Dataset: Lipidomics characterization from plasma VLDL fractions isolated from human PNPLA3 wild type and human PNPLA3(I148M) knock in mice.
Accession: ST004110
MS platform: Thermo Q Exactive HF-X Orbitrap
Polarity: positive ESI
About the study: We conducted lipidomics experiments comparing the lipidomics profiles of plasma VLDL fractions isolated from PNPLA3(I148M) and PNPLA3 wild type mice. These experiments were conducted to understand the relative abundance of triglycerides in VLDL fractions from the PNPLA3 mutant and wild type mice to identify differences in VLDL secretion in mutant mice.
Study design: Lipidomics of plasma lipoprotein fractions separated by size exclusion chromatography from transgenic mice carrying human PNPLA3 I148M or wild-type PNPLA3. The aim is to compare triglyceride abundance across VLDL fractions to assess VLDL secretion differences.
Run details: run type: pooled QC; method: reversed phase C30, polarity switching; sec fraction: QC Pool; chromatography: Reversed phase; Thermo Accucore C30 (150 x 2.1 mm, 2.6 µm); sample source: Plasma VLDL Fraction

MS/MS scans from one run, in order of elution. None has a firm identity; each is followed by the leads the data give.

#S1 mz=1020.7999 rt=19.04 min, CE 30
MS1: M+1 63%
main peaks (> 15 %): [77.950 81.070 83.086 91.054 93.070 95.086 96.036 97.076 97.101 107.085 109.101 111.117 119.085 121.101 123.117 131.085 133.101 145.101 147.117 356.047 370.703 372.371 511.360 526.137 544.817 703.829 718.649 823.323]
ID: Low-mass fragments fit 147.117 C11H15+, 145.101 C11H13+, 133.101 C10H13+, 131.085 C10H11+, 123.117 C9H15+, 121.101 C9H13+, 119.085 C9H11+, 111.117 C8H15+, 109.101 C8H13+, 107.085 C8H11+, 97.101 C7H13+, 97.076 C5H9N2+, 95.086 C7H11+, 93.070 C7H9+, 91.054 C7H7+, 83.086 C6H11+, 81.070 C6H9+. Possible markers: 91.054 (benzyl or tropylium).

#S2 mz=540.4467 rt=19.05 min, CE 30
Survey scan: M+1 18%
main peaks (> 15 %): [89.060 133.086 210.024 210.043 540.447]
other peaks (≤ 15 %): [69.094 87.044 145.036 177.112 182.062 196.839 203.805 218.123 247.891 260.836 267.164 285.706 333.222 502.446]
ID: Ion formula C28H62NO8+; adduct and structure open. A better scan would help confirm this. Confidence 0.97.
Peaks:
  87.044 C4H7O2+
  540.447 C28H62NO8+ precursor

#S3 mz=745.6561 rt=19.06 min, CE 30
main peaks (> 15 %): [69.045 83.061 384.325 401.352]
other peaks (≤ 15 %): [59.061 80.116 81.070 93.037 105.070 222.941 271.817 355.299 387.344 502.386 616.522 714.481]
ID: Low-mass fragments fit 105.070 C8H9+, 83.061 C4H7N2+, 81.070 C6H9+, 69.045 C3H5N2+.

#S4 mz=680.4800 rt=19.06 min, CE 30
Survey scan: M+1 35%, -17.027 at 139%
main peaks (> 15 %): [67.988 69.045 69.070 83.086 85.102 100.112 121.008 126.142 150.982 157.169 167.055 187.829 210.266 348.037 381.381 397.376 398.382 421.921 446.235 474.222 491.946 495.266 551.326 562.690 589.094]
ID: Best ion formula, uncertain: C42H67NO4P+. This ion alone may not settle the call.

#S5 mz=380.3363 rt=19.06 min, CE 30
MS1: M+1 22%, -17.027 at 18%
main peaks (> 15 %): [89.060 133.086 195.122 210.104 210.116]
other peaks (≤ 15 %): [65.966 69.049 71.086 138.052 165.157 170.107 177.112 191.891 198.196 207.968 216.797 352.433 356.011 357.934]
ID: Best ion formula, uncertain: C20H46NO5+. Some main peaks are unassigned, so the spectrum may be mixed.

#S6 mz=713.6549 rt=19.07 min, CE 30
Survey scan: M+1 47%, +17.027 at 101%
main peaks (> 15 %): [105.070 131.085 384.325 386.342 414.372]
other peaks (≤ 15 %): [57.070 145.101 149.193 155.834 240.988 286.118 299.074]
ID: Low-mass fragments fit 145.101 C11H13+, 131.085 C10H11+, 105.070 C8H9+, 57.070 C4H9+. Ranked ion formulas (unconfirmed): C44H90O4P+ (61% of fragment height).

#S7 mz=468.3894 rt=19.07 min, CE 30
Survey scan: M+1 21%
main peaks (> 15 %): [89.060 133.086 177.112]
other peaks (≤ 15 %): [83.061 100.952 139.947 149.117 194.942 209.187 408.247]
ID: Tentatively Hexaethylene glycol monododecyl ether, CCCCCCCCCCCCOCCOCCOCCOCCOCCOCCO or a related isomer (C24H50O7, [M+NH4]+). Class: Organooxygen compounds. Confidence 0.51.
Candidates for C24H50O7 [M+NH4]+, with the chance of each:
  Hexaethylene glycol monododecyl ether, CCCCCCCCCCCCOCCOCCOCCOCCOCCOCCO: 0.28
  other: 0.72
Peaks:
  149.117 C7H17O3+

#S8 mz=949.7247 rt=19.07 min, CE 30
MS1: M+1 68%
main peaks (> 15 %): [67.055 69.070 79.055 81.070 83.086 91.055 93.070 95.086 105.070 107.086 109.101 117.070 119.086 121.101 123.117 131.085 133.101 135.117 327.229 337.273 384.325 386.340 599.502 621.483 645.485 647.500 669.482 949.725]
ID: Likely formula C61H98O6 ([M+Na]+, ion C61H98NaO6+). Class: Glycerolipids. Confidence 0.84.
Peaks:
  67.055 C5H7+
  69.070 C5H9+
  79.055 C6H7+
  81.070 C6H9+
  83.086 C6H11+
  91.055 C7H7+
  93.070 C7H9+
  95.086 C7H11+
  105.070 C8H9+
  107.086 C8H11+
  109.101 C8H13+
  117.070 C9H9+
  119.086 C9H11+
  121.101 C9H13+
  123.117 C9H15+
  131.085 C10H11+
  133.101 C10H13+
  135.117 C10H15+
  327.229 C20H32NaO2+
  337.273 C19H38NaO3+
  645.485 C41H66NaO4+
  647.500 C41H68NaO4+
  949.725 C61H98NaO6+ precursor

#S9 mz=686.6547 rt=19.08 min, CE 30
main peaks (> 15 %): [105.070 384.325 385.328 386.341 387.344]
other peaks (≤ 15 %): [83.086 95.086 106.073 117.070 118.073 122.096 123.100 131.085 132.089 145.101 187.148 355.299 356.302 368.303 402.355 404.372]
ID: Low-mass fragments fit 145.101 C11H13+, 131.085 C10H11+, 122.096 C8H12N+, 117.070 C9H9+, 105.070 C8H9+. The spectrum may be mixed.

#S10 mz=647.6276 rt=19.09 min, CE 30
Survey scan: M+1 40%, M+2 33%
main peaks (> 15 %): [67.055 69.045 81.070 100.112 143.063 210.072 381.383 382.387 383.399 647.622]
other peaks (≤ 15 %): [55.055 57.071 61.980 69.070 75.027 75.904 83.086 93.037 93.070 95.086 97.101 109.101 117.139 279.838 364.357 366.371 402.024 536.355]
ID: Low-mass fragments fit 117.139 C6H17N2+, 109.101 C8H13+, 100.112 C6H14N+, 97.101 C7H13+, 95.086 C7H11+, 93.070 C7H9+, 83.086 C6H11+, 81.070 C6H9+, 69.070 C5H9+, 69.045 C3H5N2+, 67.055 C5H7+.

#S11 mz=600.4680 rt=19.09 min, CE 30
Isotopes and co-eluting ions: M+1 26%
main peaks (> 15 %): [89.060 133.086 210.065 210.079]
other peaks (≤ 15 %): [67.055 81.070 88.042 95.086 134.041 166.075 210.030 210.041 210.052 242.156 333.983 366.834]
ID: Ion formula C30H66NO10+; adduct and structure open. Some main peaks are unassigned, so the spectrum may be mixed.

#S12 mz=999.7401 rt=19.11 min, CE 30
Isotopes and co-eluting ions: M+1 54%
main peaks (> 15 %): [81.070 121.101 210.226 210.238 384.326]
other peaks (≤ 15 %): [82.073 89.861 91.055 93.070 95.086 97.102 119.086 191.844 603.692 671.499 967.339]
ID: Ion formula C65H100NaO6+; adduct and structure open. This ion alone may not settle the call. Some main peaks are unassigned, so the spectrum may be mixed.

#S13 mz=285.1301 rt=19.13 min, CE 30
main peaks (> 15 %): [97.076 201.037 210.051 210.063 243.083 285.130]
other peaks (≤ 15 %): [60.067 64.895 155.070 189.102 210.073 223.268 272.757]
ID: Neutral losses: C3H6 to 243.083.

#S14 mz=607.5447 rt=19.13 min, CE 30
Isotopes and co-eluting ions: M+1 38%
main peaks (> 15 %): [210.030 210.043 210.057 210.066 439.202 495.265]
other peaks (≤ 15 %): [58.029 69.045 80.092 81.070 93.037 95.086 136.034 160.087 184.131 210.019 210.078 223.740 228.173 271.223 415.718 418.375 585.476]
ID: Low-mass fragments fit 160.087 C9H10N3+, 95.086 C7H11+, 81.070 C6H9+, 69.045 C3H5N2+, 58.029 C2H4NO+.

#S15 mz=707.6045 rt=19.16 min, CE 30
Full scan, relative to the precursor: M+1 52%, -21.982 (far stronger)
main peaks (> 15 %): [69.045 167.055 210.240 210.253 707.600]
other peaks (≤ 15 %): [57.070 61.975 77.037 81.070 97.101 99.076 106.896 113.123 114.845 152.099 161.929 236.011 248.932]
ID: Low-mass fragments fit 97.101 C7H13+, 81.070 C6H9+, 69.045 C3H5N2+, 57.070 C4H9+.

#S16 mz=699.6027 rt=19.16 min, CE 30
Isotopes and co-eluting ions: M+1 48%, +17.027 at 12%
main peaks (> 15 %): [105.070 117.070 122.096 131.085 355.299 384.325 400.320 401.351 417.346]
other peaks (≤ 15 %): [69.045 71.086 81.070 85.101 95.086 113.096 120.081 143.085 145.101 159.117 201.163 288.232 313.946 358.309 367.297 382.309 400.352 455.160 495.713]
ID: Best ion formula, uncertain: C44H79N2O4+. Confidence 0.64.
Candidates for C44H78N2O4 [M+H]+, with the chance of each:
  CCCCCCC(O)CC=CCCCCCCCC(=O)NCc1cccc(CNC(=O)CCCCCCCCCCC(O)CCCCCC)c1 (in silico): 0.15
  other: 0.85
Peaks:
  69.045 C3H5N2+
  71.086 C5H11+
  81.070 C6H9+
  85.101 C6H13+
  95.086 C7H11+
  105.070 C8H9+
  113.096 C7H13O+
  117.070 C9H9+
  120.081 C8H10N+
  122.096 C8H12N+
  131.085 C10H11+
  143.085 C11H11+
  145.101 C11H13+
  159.117 C12H15+
  288.232 C19H30NO+
  355.299 C25H39O+
  367.297 C21H39N2O3+
  400.320 C26H42NO2+

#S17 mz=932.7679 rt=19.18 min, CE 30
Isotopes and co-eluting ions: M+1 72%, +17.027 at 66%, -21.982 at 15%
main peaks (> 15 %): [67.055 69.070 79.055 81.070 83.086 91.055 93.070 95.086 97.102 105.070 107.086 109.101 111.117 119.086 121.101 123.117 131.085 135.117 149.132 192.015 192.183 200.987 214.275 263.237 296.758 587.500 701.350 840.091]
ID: Likely formula C60H98O6 ([M+NH4]+, ion C60H102NO6+). Class: Glycerolipids. Confidence 0.89.
Peaks:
  67.055 C5H7+
  69.070 C5H9+
  79.055 C6H7+
  81.070 C6H9+
  83.086 C6H11+
  91.055 C7H7+
  93.070 C7H9+
  95.086 C7H11+
  97.102 C7H13+
  105.070 C8H9+
  107.086 C8H11+
  109.101 C8H13+
  111.117 C8H15+
  119.086 C9H11+
  121.101 C9H13+
  123.117 C9H15+
  131.085 C10H11+
  135.117 C10H15+
  149.132 C11H17+
  263.237 C18H31O+

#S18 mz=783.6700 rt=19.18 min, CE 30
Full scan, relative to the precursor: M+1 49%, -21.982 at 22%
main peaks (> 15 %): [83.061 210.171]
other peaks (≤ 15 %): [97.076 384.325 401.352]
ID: Low-mass fragments fit 97.076 C5H9N2+, 83.061 C4H7N2+.

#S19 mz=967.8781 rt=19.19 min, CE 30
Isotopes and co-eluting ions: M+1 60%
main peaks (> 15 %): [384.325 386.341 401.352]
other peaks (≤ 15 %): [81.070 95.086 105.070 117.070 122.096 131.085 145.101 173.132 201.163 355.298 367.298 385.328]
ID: Low-mass fragments fit 131.085 C10H11+, 117.070 C9H9+, 105.070 C8H9+.
